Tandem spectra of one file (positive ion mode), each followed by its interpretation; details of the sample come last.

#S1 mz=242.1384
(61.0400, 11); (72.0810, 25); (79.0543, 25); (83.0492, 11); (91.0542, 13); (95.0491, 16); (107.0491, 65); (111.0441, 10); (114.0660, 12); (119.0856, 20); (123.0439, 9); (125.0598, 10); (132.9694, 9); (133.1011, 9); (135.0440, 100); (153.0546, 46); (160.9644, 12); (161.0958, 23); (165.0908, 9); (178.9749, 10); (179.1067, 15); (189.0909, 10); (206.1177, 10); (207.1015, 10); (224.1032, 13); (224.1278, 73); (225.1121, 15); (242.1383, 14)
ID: The ion is C12H20NO4+. RT = 2.4 min.
Annotated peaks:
  242.1383 = precursor
  225.1121 = C12H17O4+ (NH3 lost)
  224.1278 = C12H18NO3+ (H2O lost)
  224.1032 = C12H16O4+•
  207.1015 = C12H15O3+ (H2O + NH3 lost)
  206.1177 = C12H16NO2+ (2 H2O lost)
  189.0909 = C12H13O2+ (2 H2O + NH3 lost)
  179.1067 = C11H15O2+ (CH5NO2 lost)
  165.0908 = C10H13O2+ (C2H7NO2 lost)
  161.0958 = C11H13O+ (CH7NO3 lost)
  153.0546 = C8H9O3+ (C4H11NO lost)
  133.1011 = C10H13+
  125.0598 = C7H9O2+
  123.0439 = C7H7O2+
  119.0856 = C9H11+
  111.0441 = C6H7O2+
  107.0491 = C7H7O+
  95.0491 = C6H7O+
  91.0542 = C7H7+
  83.0492 = C5H7O+
  79.0543 = C6H7+
  72.0810 = C4H10N+

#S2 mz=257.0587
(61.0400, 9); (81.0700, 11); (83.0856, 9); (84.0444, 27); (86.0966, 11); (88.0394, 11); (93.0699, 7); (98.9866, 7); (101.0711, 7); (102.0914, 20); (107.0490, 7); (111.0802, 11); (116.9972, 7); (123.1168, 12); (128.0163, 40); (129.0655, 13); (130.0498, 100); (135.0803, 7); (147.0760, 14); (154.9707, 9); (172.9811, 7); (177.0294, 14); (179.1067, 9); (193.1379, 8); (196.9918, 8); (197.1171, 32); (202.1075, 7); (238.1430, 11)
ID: Best ion formula, uncertain: C10H13N2O4S+. Likely class: Carboxylic acids and derivatives. RT = 2.9 min.
Annotated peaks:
  177.0294 = C8H5N2O3+ (C2H8OS lost)
  135.0803 = C9H11O+
  130.0498 = C5H8NO3+
  129.0655 = C5H9N2O2+
  128.0163 = C5H6NOS+
  111.0802 = C7H11O+
  107.0490 = C7H7O+
  101.0711 = C4H9N2O+
  93.0699 = C7H9+
  88.0394 = C3H6NO2+
  84.0444 = C4H6NO+
  83.0856 = C6H11+
  81.0700 = C6H9+

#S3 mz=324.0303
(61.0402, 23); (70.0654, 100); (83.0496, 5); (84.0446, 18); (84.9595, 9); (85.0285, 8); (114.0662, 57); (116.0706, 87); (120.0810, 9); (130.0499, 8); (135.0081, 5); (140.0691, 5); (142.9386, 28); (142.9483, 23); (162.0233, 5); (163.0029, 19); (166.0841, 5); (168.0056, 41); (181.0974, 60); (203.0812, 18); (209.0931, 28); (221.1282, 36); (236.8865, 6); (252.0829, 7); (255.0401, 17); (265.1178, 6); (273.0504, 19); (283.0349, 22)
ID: Best ion formula, uncertain: C12H15KNO5S+. This ion alone may not settle the call. RT = 0.6 min

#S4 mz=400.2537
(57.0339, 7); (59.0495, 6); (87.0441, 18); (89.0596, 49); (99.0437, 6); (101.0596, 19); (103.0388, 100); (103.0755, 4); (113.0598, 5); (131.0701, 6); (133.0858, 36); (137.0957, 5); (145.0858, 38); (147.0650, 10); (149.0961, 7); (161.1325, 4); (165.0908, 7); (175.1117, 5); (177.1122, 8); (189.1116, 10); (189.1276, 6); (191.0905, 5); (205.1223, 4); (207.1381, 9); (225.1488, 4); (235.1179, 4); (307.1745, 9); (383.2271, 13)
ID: Neutral losses: NH3 to 383.2271. Formula candidates: C17H38NO9+ (score 0.86, explains 100%). If right, neutral C17H34O9, [M+NH4]+. If C17H38NO9+: peaks explained: 383.2271 C17H35O9+, 307.1745 C14H27O7+, 207.1381 C13H19O2+, 191.0905 C8H15O5+, 189.1276 C13H17O+, 189.1116 C9H17O4+, 177.1122 C8H17O4+, 175.1117 C12H15O+, 165.0908 C10H13O2+, 149.0961 C10H13O+, 147.0650 C6H11O4+, 145.0858 C7H13O3+, 137.0957 C9H13O+, 133.0858 C6H13O3+, 131.0701 C6H11O3+, 113.0598 C6H9O2+, 103.0755 C5H11O2+, 103.0388 C4H7O3+, 101.0596 C5H9O2+, 99.0437 C5H7O2+, 89.0596 C4H9O2+, 87.0441 C4H7O2+, 59.0495 C3H7O+, 57.0339 C3H5O+. RT = 2.7 min

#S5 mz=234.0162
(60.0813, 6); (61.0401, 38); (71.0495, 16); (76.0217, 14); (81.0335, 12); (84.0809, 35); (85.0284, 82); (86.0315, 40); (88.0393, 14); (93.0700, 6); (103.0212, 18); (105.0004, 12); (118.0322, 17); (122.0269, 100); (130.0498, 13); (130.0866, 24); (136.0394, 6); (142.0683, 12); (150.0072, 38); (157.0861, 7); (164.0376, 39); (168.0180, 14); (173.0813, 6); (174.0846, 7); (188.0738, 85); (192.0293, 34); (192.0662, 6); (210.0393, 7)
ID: Low-mass fragments fit 130.0498 C5H8NO3+, 88.0393 C3H6NO2+, 85.0284 C4H5O2+, 81.0335 C5H5O+, 71.0495 C4H7O+. RT = 0.8 min

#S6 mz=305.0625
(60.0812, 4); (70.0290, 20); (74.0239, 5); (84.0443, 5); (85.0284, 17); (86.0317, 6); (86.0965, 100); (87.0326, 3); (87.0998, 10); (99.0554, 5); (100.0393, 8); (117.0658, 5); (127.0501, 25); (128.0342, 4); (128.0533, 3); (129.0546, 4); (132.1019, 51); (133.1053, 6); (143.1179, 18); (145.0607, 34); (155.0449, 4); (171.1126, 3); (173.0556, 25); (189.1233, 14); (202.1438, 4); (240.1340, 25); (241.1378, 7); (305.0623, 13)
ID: Low-mass fragments fit 173.0556 C6H9N2O4+, 145.0607 C5H9N2O3+, 127.0501 C5H7N2O2+, 100.0393 C4H6NO2+, 99.0554 C4H7N2O+, 86.0965 C5H12N+, 85.0284 C4H5O2+, 84.0443 C4H6NO+, 74.0239 C2H4NO2+, 70.0290 C3H4NO+. Formula candidates: C11H17N2O4S2+ (score 0.08, explains 80%). RT = 0.8 min

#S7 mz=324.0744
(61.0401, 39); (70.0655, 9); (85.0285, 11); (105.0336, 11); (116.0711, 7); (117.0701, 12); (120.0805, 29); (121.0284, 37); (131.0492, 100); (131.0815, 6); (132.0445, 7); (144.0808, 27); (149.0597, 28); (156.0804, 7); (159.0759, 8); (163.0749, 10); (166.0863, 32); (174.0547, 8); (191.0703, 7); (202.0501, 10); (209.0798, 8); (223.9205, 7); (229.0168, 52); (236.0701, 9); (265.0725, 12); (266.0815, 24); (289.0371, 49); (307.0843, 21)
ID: Best ion formula, uncertain: C11H18NO8S+. This scan alone may not settle the call. RT = 1.2 min.
Annotated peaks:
  289.0371 = C11H13O7S+ (H2O + NH3 lost)
  229.0168 = C9H9O5S+ (C2H9NO3 lost)
  174.0547 = C10H8NO2+
  166.0863 = C9H12NO2+
  163.0749 = C10H11O2+
  156.0804 = C11H10N+
  149.0597 = C9H9O2+
  131.0492 = C9H7O+
  121.0284 = C7H5O2+
  117.0701 = C9H9+
  105.0336 = C7H5O+
  85.0285 = C4H5O2+

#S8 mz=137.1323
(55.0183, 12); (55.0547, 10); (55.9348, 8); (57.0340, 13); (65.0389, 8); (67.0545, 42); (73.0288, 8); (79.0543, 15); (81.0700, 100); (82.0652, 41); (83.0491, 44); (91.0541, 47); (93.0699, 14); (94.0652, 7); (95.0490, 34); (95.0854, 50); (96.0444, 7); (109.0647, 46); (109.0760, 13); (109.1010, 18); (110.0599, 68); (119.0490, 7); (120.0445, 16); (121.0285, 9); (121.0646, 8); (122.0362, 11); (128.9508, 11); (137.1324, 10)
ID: The ion is C10H17+. RT = 2.6 min

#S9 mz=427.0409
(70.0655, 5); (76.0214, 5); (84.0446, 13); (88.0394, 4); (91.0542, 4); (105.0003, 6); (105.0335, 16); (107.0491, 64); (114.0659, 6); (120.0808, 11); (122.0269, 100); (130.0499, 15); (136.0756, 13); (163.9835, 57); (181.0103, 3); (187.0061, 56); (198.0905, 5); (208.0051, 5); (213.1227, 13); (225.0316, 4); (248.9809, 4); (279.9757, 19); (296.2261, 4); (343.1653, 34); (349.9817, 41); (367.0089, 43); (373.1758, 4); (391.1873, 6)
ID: Low-mass fragments fit 136.0756 C8H10NO+, 130.0499 C5H8NO3+, 120.0808 C8H10N+, 114.0659 C4H8N3O+, 107.0491 C7H7O+, 84.0446 C4H6NO+, 70.0655 C4H8N+. Formula candidates: C20H15N2O5S2+ (score 0.45, explains 82%). RT = 1.5 min

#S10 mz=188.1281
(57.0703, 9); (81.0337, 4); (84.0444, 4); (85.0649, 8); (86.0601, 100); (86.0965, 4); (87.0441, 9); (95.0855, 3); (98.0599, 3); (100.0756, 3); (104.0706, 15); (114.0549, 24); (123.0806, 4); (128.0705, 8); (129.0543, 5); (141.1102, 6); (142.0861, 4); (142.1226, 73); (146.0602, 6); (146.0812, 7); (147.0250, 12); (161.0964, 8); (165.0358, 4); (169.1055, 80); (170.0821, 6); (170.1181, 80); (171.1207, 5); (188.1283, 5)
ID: Ion C9H18NO3+, likely [M+H]+ of C9H17NO3; structure open. RT = 2.2 min.
Annotated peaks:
  188.1283 = precursor
  170.1181 = C9H16NO2+ (H2O lost)
  146.0812 = C6H12NO3+ (C3H6 lost)
  142.1226 = C8H16NO+ (CH2O2 lost)
  142.0861 = C7H12NO2+ (C2H6O lost)
  129.0543 = C6H9O3+ (C3H9N lost)
  128.0705 = C6H10NO2+ (C3H8O lost)
  114.0549 = C5H8NO2+ (C4H10O lost)
  104.0706 = C4H10NO2+ (C5H8O lost)
  87.0441 = C4H7O2+
  86.0965 = C5H12N+
  86.0601 = C4H8NO+
  85.0649 = C5H9O+
  84.0444 = C4H6NO+
  81.0337 = C5H5O+
  57.0703 = C4H9+

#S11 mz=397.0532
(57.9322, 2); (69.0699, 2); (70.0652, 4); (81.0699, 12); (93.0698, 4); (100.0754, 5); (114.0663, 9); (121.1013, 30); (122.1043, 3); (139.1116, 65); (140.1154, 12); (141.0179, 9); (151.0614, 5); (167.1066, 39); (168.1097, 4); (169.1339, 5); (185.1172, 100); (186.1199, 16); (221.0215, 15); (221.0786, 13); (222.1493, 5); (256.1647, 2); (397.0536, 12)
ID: Best ion formula, uncertain: C15H18KO10+. This ion alone may not settle the call. RT = 0.6 min.
Annotated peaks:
  397.0536 = precursor
  221.0215 = C9H10KO4+
  167.1066 = C10H15O2+
  141.0179 = C6H5O4+
  139.1116 = C9H15O+
  121.1013 = C9H13+
  81.0699 = C6H9+

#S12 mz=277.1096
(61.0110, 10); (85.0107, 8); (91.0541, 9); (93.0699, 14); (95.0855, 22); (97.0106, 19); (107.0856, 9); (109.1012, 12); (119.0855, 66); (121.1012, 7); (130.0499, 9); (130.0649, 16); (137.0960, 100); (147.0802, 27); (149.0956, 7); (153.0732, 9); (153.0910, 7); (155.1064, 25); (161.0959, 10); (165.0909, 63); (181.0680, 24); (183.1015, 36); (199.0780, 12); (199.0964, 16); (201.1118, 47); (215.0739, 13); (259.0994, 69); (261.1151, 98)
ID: Neutral losses: H2O to 259.0994. Formula candidates: C12H21O5S+ (score 0.88, explains 96%). If right, neutral C12H20O5S, [M+H]+. If C12H21O5S+: fragments: 259.0994 C12H19O4S+, 215.0739 C10H15O3S+, 201.1118 C10H17O4+, 199.0964 C10H15O4+, 199.0780 C10H15O2S+, 183.1015 C10H15O3+, 181.0680 C10H13OS+, 165.0909 C10H13O2+, 161.0959 C11H13O+, 155.1064 C9H15O2+, 153.0910 C9H13O2+, 153.0732 C9H13S+, 149.0956 C10H13O+, 147.0802 C10H11O+, 137.0960 C9H13O+, 121.1012 C9H13+, 119.0855 C9H11+, 109.1012 C8H13+, 107.0856 C8H11+, 97.0106 C5H5S+, 95.0855 C7H11+, 93.0699 C7H9+, 91.0541 C7H7+, 85.0107 C4H5S+, 61.0110 C2H5S+. RT = 2.7 min

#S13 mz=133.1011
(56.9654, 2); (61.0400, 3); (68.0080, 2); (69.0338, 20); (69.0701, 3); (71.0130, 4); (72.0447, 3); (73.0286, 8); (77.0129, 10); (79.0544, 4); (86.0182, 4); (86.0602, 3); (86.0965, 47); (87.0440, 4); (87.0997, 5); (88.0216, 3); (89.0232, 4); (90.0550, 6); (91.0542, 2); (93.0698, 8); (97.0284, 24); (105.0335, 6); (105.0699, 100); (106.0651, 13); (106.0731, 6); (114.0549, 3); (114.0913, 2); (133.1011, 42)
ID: Neutral losses: C2H4 to 105.0699. Low-mass fragments fit 105.0699 C8H9+, 93.0698 C7H9+. RT = 1.9 min

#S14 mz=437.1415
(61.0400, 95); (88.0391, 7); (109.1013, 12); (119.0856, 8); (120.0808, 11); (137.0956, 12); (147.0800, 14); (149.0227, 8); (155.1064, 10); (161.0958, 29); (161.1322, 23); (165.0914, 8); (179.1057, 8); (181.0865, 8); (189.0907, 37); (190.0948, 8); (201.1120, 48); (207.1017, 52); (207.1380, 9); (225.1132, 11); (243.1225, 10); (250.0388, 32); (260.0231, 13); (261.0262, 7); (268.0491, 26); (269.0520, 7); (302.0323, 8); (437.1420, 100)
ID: Low-mass fragments fit 165.0914 C10H13O2+, 161.1322 C12H17+, 155.1064 C9H15O2+, 120.0808 C8H10N+, 119.0856 C9H11+, 109.1013 C8H13+, 88.0391 C3H6NO2+. RT = 2.5 min

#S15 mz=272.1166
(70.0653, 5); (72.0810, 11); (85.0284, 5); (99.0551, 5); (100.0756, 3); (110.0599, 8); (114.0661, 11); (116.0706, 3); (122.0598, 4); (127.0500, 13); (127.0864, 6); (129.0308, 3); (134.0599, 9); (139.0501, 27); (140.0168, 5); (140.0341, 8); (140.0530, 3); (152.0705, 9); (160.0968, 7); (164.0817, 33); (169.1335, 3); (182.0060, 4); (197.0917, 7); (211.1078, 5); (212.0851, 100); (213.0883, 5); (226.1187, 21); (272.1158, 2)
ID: Low-mass fragments fit 152.0705 C8H10NO2+, 139.0501 C6H7N2O2+, 127.0864 C6H11N2O+, 127.0500 C5H7N2O2+, 114.0661 C4H8N3O+, 110.0599 C6H8NO+, 99.0551 C4H7N2O+, 72.0810 C4H10N+, 70.0653 C4H8N+. RT = 0.5 min

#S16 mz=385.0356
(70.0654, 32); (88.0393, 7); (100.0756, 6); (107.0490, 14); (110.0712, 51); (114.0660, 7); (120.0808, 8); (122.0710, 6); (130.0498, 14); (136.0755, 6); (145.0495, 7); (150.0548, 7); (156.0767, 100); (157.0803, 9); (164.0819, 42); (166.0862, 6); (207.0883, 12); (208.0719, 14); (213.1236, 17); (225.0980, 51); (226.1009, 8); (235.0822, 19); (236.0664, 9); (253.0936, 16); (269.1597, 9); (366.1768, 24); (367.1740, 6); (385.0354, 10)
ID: Low-mass fragments fit 156.0767 C6H10N3O2+, 145.0495 C6H9O4+, 136.0755 C8H10NO+, 130.0498 C5H8NO3+, 122.0710 C6H8N3+, 120.0808 C8H10N+, 114.0660 C4H8N3O+, 110.0712 C5H8N3+, 107.0490 C7H7O+, 100.0756 C5H10NO+, 88.0393 C3H6NO2+, 70.0654 C4H8N+. RT = 0.5 min

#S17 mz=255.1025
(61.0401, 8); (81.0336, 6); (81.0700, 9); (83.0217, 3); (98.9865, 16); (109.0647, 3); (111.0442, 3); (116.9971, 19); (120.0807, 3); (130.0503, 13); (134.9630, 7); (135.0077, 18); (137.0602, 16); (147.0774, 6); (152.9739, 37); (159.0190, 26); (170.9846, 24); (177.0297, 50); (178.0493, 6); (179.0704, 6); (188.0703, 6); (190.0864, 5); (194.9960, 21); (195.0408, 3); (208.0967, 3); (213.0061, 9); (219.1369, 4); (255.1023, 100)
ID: Reads as calcium adduct ion (CaC7H22N3O2Cl+). RT = 2.2 min

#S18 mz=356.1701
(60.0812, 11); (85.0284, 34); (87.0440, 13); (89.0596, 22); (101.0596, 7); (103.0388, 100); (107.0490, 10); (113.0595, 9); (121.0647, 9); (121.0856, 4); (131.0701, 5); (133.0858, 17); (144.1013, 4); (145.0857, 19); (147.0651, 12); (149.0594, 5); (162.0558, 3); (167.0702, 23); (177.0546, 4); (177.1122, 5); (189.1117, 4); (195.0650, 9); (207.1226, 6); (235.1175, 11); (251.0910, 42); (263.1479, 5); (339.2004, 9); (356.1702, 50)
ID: Best ion formula, uncertain: C17H26NO7+. RT = 2.5 min.
Annotated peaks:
  356.1702 = precursor
  263.1479 = C12H23O6+ (C5H3NO lost)
  251.0910 = C13H15O5+
  235.1175 = C10H19O6+
  207.1226 = C9H19O5+
  195.0650 = C10H11O4+
  189.1117 = C9H17O4+
  177.1122 = C8H17O4+
  177.0546 = C10H9O3+
  167.0702 = C9H11O3+
  149.0594 = C9H9O2+
  147.0651 = C6H11O4+
  145.0857 = C7H13O3+
  144.1013 = C7H14NO2+
  133.0858 = C6H13O3+
  131.0701 = C6H11O3+
  121.0856 = C5H13O3+
  121.0647 = C8H9O+
  113.0595 = C6H9O2+
  107.0490 = C7H7O+
  103.0388 = C4H7O3+
  101.0596 = C5H9O2+
  89.0596 = C4H9O2+
  87.0440 = C4H7O2+
  85.0284 = C4H5O2+
  60.0812 = C3H10N+

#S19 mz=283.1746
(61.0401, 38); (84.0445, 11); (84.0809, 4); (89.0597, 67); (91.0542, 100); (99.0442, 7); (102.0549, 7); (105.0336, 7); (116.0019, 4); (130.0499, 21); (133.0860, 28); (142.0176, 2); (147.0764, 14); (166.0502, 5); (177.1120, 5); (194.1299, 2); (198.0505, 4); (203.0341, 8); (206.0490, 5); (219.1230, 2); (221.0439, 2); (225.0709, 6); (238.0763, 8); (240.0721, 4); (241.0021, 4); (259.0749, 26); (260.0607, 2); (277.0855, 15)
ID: [M+H]+ of C12H26O7; best candidate, uncertain: Hexaethylene glycol, OCCOCCOCCOCCOCCOCCO. RT = 1.5 min.
Possible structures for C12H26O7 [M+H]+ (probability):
  Hexaethylene glycol, OCCOCCOCCOCCOCCOCCO, p=58%
  OCCOCCOCCOCCOCCC(O)CO, p=5%
  COCC(COCC(COC)OCCO)OCCO, p=4%
  COC(COCCOCCOCC(OC)OC)OC, p=4%
  something else, p=29%
Annotated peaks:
  177.1120 = C8H17O4+
  133.0860 = C6H13O3+
  105.0336 = C7H5O+
  99.0442 = C5H7O2+
  91.0542 = C7H7+
  89.0597 = C4H9O2+

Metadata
Sample origin: Homo sapiens
Mass spectrometer: Q Exactive
Preparation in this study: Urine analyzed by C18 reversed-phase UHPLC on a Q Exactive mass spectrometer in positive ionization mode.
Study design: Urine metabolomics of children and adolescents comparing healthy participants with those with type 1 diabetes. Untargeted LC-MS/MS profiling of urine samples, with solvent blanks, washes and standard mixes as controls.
This injection: method: C18 RP-UHPLC positive mode, Q Exactive; material: urine; clinical group: type 1 diabetes
Dataset: SEED Grants - - Urine
